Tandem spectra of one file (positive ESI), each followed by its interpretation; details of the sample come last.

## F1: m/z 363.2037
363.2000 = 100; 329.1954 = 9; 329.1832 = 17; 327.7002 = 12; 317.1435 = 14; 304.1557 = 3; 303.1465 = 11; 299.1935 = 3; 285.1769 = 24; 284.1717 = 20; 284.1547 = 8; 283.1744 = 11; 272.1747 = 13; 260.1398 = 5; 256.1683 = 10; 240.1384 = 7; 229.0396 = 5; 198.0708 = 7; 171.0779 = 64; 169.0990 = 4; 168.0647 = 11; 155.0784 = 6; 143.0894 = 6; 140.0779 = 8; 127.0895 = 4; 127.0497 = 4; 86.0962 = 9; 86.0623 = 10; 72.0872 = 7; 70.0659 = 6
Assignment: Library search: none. Formula: undetermined. Fragments with one fitting formula: 86.0962 C5H12N+, 70.0659 C4H8N+. Elutes at 10.5 min.

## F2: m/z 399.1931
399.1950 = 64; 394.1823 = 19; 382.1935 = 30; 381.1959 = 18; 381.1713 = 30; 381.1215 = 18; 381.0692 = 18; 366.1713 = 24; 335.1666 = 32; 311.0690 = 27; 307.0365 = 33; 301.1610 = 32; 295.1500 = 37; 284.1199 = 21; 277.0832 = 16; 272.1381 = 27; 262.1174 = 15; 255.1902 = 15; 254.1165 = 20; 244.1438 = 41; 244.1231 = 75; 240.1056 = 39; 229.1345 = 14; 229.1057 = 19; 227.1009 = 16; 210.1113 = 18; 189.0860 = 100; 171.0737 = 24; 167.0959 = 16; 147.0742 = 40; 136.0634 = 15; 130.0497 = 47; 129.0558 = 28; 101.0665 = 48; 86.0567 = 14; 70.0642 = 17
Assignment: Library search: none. Formula: undetermined. Fragments with one fitting formula: 130.0497 C5H8NO3+, 70.0642 C4H8N+. Elutes at 10.0 min.

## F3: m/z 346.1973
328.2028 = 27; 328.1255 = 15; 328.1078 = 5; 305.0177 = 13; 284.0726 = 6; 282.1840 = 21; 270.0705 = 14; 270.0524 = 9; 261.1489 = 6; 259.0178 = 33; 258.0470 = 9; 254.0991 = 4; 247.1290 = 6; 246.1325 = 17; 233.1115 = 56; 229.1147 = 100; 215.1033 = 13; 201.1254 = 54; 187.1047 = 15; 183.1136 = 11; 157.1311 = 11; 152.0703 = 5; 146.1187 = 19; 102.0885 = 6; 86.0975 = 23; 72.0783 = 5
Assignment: Tentative composition C15H28N3O6+. Elutes at 10.8 min.

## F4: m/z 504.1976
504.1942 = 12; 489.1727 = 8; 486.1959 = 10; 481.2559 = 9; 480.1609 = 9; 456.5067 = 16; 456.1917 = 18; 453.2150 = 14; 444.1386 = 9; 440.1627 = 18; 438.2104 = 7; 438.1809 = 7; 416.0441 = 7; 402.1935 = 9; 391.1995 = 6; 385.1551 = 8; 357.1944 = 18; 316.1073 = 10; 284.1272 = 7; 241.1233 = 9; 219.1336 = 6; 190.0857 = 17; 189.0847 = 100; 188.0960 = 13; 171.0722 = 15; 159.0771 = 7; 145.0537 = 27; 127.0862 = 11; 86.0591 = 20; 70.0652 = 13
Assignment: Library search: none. Formula: undetermined. Fragments with one fitting formula: 86.0591 C4H8NO+, 70.0652 C4H8N+. Elutes at 10.3 min.

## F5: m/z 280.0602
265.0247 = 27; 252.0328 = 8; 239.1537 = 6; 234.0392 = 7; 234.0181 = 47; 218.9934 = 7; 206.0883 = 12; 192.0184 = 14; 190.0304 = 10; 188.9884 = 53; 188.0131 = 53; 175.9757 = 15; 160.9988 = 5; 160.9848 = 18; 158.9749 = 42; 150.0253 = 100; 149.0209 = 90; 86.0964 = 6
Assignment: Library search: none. Formula: undetermined. Mass differences fit C2H6O to 234.0181. Fragments with one fitting formula: 86.0964 C5H12N+. Elutes at 10.5 min.

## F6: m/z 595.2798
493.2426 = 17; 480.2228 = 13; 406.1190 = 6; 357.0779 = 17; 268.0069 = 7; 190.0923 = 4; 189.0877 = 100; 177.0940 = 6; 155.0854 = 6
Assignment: Tentative composition C36H39N2O6+. Elutes at 10.7 min.
Candidates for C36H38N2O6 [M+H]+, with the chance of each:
- COc1cc2c(cc1OC)C(Cc1ccc(Oc3cc4c(cc3O)-c3c(O)c(OC)cc5c3C(C4)N(C)CC5)cc1)NCC2 13%
- other 87%

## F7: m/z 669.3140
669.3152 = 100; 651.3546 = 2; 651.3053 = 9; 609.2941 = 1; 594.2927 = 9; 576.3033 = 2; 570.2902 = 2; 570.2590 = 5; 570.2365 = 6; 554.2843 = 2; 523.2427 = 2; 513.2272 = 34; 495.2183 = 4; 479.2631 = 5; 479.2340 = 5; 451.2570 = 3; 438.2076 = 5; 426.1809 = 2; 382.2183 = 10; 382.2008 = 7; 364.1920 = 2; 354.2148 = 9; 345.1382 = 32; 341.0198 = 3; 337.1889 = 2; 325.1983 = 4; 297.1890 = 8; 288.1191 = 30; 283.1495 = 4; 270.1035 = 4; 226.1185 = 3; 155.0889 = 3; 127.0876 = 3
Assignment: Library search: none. Formula candidates: C37H44F3N2O6+ (100% of fragment height). The first would be C37H43F3N2O6 as [M+H]+. Mass differences fit H2O to 651.3053. Fragments with one fitting formula: 127.0876 C6H11N2O+. Elutes at 10.5 min.

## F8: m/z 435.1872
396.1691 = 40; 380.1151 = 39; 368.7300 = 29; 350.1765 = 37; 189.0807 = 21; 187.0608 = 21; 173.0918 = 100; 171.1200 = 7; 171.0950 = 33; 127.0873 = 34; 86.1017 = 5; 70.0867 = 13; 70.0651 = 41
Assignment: Tentative composition C20H27N4O7+. Elutes at 10.0 min.

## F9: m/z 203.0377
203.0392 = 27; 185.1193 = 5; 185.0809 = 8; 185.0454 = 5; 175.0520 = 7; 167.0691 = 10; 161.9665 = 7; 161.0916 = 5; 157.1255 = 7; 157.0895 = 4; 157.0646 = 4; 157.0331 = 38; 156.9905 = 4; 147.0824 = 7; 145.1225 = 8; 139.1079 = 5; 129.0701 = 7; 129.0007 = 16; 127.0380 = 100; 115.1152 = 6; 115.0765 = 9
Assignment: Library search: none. Formula candidates: C8H11O4S+ (37% of fragment height). Mass differences fit CH2O2 to 157.0331. Fragments with one fitting formula: 115.0765 C6H11O2+. Elutes at 10.6 min.

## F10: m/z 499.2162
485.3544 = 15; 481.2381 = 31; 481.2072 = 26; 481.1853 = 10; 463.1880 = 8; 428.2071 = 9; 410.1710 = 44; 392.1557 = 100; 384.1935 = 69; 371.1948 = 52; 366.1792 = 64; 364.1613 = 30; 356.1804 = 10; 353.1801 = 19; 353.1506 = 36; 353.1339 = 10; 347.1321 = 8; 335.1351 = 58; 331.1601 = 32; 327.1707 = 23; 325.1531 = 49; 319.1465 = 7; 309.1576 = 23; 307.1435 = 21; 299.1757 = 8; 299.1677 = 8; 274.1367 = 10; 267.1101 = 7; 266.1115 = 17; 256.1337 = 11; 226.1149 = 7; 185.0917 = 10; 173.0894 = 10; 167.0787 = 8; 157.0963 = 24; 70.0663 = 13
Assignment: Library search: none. Formula: undetermined. Mass differences fit H2O to 481.2072. Fragments with one fitting formula: 70.0663 C4H8N+. Elutes at 10.0 min.

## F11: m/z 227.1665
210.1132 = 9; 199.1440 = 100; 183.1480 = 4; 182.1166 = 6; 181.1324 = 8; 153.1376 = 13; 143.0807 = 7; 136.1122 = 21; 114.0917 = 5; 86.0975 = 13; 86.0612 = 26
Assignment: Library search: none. Formula: undetermined. Elutes at 11.3 min.

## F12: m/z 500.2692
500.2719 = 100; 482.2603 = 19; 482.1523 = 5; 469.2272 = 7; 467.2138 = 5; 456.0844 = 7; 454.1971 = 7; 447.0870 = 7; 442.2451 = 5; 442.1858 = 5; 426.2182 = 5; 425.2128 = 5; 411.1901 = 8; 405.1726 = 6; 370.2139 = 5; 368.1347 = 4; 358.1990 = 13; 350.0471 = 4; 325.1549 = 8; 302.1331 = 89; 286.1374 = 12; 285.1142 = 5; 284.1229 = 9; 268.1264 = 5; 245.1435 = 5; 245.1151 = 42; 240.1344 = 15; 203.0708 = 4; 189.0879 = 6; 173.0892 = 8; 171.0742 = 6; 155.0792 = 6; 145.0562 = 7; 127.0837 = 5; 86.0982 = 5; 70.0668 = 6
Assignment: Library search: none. Formula: undetermined. Mass differences fit H2O to 482.2603. Elutes at 10.3 min.

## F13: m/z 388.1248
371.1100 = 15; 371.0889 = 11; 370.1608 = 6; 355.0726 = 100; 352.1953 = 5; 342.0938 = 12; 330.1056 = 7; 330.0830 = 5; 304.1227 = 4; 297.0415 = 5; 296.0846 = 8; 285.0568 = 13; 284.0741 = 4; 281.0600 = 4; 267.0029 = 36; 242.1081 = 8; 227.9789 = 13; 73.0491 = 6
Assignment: Reads as siloxane background ion. A better scan would help confirm this. Elutes at 10.8 min.

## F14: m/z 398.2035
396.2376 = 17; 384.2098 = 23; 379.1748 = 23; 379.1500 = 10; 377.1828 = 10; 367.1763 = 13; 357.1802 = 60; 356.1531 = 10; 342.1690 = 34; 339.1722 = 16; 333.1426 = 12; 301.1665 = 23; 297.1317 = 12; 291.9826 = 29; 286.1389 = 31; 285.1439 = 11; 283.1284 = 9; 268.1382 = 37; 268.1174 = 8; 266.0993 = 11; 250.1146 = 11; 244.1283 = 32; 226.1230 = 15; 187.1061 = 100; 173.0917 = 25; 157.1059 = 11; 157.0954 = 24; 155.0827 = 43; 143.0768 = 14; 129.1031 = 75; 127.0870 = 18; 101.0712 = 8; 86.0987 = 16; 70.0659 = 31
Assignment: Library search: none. Formula: undetermined. Fragments with one fitting formula: 129.1031 C6H13N2O+, 101.0712 C4H9N2O+, 70.0659 C4H8N+. Elutes at 10.8 min.

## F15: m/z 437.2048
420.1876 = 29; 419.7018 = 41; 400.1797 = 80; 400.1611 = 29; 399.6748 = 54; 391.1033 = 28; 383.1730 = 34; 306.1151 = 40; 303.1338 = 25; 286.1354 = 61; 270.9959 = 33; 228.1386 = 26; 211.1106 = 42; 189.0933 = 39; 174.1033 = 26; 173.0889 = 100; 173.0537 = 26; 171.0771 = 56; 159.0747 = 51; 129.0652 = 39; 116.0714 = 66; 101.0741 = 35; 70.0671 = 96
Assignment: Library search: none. Formula: undetermined. Mass differences fit 3 H2O to 383.1730. Fragments with one fitting formula: 116.0714 C5H10NO2+. Elutes at 10.2 min.

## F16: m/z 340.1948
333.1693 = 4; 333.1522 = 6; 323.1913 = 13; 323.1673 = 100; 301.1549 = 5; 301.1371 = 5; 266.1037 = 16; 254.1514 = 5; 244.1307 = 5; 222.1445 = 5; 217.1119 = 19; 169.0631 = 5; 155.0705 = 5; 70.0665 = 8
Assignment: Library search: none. Formula candidates: C18H30NO3S+ (43% of fragment height). Mass differences fit NH3 to 323.1673. Elutes at 10.8 min.

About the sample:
MS platform: TripleTOF 5600
Study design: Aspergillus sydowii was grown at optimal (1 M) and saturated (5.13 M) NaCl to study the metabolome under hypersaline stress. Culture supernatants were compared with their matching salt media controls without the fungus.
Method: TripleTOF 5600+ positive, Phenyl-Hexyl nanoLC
Run type: pooled QC
Title: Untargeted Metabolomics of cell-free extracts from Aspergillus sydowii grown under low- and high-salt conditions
